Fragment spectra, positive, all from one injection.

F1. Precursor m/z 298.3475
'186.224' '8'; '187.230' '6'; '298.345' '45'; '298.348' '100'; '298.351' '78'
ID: Tentative composition C20H44N+. A better scan would help confirm this.

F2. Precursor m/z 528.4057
'133.085' '37'; '173.123' '33'; '221.145' '39'; '222.147' '27'; '273.245' '38'; '274.246' '48'; '371.228' '40' [C16H35O9+]; '372.233' '28'; '372.258' '12'; '471.127' '5'; '511.380' '36' [C26H55O9+]; '511.383' '100' [C26H55O9+]; '511.387' '28' [C26H55O9+]; '511.394' '30'; '512.391' '20'; '528.404' '42'; '528.408' '38' [precursor]; '528.411' '43' [precursor]
ID: Tentative composition C26H58NO9+. (p = 0.44).

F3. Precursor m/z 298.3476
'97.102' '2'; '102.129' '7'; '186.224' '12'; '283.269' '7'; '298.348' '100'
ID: Tentative composition C20H44N+.

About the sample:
Organisms in the study include: Penicillium atramentosum, Vibrio cholerae O1 biovar El Tor
MS platform: timsTOF fleX
Preparation in this study: LC-TIMS-MS/MS and MALDI-TIMS-qTOF imaging on a timsTOF fleX; samples at 1 mg/mL in methanol.
Method: timsTOF fleX
Data set: TIMSCONVERT Raw Data LC-TIMS-MS/MS MALDI-TIMS-qTOF-DD MAALDI-TIMS-qTOF-IMS
Tags: timsconvert, penicillium, vibrio cholerae
MassIVE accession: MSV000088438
